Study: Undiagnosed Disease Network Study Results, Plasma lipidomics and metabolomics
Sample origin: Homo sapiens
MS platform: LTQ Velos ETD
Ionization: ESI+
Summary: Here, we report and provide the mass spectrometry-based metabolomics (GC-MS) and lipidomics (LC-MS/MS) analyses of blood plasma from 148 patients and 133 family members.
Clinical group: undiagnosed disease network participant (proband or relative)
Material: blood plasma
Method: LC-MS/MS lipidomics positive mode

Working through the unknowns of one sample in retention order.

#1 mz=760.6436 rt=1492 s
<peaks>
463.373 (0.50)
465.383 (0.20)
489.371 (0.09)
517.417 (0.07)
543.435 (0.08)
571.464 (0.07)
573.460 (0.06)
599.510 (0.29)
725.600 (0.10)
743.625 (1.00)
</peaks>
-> Ion formula C47H86NO6+; adduct and structure open. A better scan would help confirm this.

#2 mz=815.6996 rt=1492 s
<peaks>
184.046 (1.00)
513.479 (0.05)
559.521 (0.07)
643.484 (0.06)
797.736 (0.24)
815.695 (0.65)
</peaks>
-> Tentative composition C47H96N2O6P+. Much of the strong signal is not assigned to this ion.

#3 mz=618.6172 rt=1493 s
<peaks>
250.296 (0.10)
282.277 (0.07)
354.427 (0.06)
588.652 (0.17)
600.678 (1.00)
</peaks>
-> Ion formula C41H80NO2+; adduct and structure open. A better scan would help confirm this. Much of the strong signal is not assigned to this ion.

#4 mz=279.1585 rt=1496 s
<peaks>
149.023 (1.00) C8H5O3+
</peaks>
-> C16H23O4+; most likely C16H22O4 as [M+H]+. No structure assigned. (p = 0.79).
Possible structures for C16H22O4 [M+H]+ (probability): 27% Dibutyl phthalate, CCCCOC(=O)c1ccccc1C(=O)OCCCC; 7% Octyl hydrogen phthalate, CCCCCCCCOC(=O)c1ccccc1C(=O)O; 7% Diisobutyl phthalate, CC(C)COC(=O)c1ccccc1C(=O)OCC(C)C; 59% not listed

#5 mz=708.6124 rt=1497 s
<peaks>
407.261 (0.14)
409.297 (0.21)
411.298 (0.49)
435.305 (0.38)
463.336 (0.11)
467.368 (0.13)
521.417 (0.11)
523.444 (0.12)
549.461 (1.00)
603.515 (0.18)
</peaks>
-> Ion formula C43H82NO6+; adduct and structure open. A better scan would help confirm this. Much of the strong signal is not assigned to this ion.

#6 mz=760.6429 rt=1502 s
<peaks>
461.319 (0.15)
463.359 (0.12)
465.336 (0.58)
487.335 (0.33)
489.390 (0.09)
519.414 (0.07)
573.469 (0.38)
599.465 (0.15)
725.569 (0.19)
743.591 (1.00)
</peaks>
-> Ion formula C47H86NO6+; adduct and structure open. A better scan would help confirm this. Much of the strong signal is not assigned to this ion.

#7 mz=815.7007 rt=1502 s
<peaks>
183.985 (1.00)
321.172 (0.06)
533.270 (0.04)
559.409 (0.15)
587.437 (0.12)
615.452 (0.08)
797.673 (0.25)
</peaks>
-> Tentative composition C47H96N2O6P+. A better scan would help confirm this.

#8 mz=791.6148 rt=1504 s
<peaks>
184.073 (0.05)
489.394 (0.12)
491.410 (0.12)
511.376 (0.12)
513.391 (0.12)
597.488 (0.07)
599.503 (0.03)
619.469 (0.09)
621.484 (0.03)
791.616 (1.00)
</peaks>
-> No formula scored well. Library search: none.

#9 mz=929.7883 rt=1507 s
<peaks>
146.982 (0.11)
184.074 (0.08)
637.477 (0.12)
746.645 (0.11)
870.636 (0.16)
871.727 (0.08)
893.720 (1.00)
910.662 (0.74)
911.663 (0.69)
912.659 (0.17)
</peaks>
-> Tentative composition C57H105N2O7+. This ion alone may not settle the call.

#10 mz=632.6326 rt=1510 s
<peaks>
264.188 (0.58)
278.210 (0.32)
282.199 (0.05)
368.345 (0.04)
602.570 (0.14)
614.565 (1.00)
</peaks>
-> Tentative composition C42H82NO2+. A better scan would help confirm this. Much of the strong signal is not assigned to this ion.

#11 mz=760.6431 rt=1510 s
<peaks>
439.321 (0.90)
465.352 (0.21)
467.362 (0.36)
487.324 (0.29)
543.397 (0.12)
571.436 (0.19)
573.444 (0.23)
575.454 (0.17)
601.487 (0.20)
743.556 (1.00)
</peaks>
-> Ion formula C47H86NO6+; adduct and structure open. A better scan would help confirm this. Much of the strong signal is not assigned to this ion.

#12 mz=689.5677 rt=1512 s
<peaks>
411.375 (0.08)
433.353 (0.46) C24H49O6+
439.415 (0.09) C28H55O3+
461.396 (0.51) C28H54NaO3+
467.435 (0.18)
489.427 (1.00) C30H58NaO3+
495.472 (0.12)
517.468 (0.64)
</peaks>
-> Tentative composition C41H78NaO6+.

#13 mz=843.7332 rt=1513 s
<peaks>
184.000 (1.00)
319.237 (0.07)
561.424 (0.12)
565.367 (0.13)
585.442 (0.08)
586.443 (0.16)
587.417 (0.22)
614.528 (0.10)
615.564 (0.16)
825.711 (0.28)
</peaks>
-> Ion formula C49H100N2O6P+; adduct and structure open. A better scan would help confirm this.

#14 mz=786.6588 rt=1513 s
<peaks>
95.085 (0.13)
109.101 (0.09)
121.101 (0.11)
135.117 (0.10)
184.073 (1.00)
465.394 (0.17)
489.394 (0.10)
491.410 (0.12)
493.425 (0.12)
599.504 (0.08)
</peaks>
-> Low-mass fragments fit 135.117 C10H15+, 121.101 C9H13+, 109.101 C8H13+, 95.085 C7H11+. No formula scored well. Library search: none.

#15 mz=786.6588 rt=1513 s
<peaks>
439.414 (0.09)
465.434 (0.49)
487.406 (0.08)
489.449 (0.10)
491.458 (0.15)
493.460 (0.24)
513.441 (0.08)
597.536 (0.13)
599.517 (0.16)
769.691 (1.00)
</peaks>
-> Tentative composition C49H88NO6+. A better scan would help confirm this.

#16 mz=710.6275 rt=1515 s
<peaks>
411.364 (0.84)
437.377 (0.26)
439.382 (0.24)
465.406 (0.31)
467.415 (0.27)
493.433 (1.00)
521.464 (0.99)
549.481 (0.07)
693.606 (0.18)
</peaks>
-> Ion formula C43H84NO6+; adduct and structure open. A better scan would help confirm this.

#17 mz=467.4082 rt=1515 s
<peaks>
95.085 (0.44) C7H11+
97.101 (0.09) C7H13+
109.101 (0.23) C8H13+
123.117 (0.10) C9H15+
137.132 (0.11) C10H17+
155.143 (0.25) C10H19O+
183.174 (0.11) C12H23O+
211.206 (0.08) C14H27O+
239.237 (0.08) C16H31O+
467.409 (1.00) C29H55O4+ precursor
</peaks>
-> Tentative composition C29H55O4+.

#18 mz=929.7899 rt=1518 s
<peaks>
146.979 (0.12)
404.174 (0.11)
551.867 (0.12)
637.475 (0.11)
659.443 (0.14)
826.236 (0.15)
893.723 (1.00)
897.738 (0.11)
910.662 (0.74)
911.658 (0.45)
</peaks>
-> Tentative composition C57H105N2O7+. This ion alone may not settle the call.

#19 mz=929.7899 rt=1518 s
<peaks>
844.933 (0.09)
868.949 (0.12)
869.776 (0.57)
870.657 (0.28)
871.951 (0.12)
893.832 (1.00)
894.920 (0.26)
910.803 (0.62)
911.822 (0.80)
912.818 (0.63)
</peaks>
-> Tentative composition C57H105N2O7+. This ion alone may not settle the call.

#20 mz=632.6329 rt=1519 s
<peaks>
264.234 (0.88)
282.220 (0.08)
368.368 (0.06)
602.601 (0.17)
614.601 (1.00) C42H78O2+•
</peaks>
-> Probably Cer 42:1;O2, C42H83NO3, as [M+H-H2O]+. A better scan would help confirm this. (p = 0.75)

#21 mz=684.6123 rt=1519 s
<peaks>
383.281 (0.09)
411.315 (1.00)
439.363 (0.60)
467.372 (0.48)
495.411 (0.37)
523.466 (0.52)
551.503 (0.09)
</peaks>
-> Tentative composition C41H82NO6+. Much of the strong signal is not assigned to this ion.

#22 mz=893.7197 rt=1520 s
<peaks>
293.209 (0.02) C16H30NaO3+
319.224 (0.19) C18H32NaO3+
575.504 (0.02) C37H67O4+
591.498 (0.01)
597.486 (0.01)
611.465 (0.03)
613.480 (0.12)
615.498 (0.02) C39H67O5+
637.480 (0.18) C39H66NaO5+
893.721 (1.00) C55H98NaO7+ precursor
</peaks>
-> Tentative composition C55H98NaO7+.

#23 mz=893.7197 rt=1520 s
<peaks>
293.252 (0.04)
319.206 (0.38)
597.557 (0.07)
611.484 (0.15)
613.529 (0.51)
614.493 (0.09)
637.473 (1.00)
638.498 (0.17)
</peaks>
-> Ion formula C55H98NaO7+; adduct and structure open. A better scan would help confirm this.

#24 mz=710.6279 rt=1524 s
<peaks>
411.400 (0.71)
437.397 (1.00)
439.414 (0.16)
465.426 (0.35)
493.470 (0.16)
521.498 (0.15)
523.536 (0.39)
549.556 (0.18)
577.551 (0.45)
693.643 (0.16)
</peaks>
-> Tentative composition C43H84NO6+. A better scan would help confirm this.

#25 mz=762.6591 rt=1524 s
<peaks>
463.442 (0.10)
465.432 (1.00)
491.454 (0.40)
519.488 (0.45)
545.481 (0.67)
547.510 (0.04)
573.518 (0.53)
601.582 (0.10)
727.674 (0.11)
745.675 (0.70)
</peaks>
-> Tentative composition C47H88NO6+. A better scan would help confirm this.

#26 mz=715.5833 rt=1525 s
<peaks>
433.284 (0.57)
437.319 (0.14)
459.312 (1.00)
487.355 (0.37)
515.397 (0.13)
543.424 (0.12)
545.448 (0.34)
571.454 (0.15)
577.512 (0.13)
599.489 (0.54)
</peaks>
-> Ion formula C43H80NaO6+; adduct and structure open. A better scan would help confirm this.

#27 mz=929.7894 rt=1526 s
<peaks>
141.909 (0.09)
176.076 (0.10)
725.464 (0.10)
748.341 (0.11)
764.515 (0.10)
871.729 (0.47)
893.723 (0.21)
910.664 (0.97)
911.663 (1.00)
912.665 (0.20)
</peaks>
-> Tentative composition C57H105N2O7+. This ion alone may not settle the call.

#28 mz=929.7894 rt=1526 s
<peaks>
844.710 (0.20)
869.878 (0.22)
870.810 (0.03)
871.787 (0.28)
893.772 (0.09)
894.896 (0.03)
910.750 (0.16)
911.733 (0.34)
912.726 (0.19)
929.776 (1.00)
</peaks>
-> Tentative composition C57H105N2O7+. This ion alone may not settle the call.

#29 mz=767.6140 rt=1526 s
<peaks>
463.379 (0.07) C29H51O4+
465.394 (0.15) C29H53O4+
485.360 (0.06)
487.376 (0.11)
491.410 (0.04) C31H55O4+
519.441 (0.04) C33H59O4+
545.456 (0.04)
601.518 (0.05)
623.501 (0.05) C39H68NaO4+
767.615 (1.00) C47H84NaO6+ precursor
</peaks>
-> Tentative composition C47H84NaO6+.

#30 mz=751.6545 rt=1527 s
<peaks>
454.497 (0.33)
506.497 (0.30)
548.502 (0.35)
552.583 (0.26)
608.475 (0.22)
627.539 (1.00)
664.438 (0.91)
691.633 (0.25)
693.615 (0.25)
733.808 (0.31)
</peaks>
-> Tentative composition C45H87N2O6+. This ion alone may not settle the call.

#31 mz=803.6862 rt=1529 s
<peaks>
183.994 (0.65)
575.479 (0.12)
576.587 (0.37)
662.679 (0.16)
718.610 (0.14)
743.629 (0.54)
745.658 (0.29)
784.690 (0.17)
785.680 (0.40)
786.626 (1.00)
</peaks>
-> Tentative composition C49H91N2O6+. This ion alone may not settle the call.

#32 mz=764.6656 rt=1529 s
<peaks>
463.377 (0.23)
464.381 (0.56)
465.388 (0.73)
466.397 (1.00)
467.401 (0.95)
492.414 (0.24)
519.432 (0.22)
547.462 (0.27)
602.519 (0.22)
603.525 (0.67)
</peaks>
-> Tentative composition C47H88NO6+. What was isolated is the M+2 isotope of that ion.

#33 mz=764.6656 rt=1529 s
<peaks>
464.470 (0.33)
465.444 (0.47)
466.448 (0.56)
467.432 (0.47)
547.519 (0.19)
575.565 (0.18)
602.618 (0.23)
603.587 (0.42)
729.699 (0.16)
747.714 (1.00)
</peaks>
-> Tentative composition C47H88NO6+. What was isolated is the M+2 isotope of that ion.

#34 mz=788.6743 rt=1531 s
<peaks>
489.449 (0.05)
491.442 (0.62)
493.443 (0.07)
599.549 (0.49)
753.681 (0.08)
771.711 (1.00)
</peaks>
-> Tentative composition C49H90NO6+. A better scan would help confirm this.
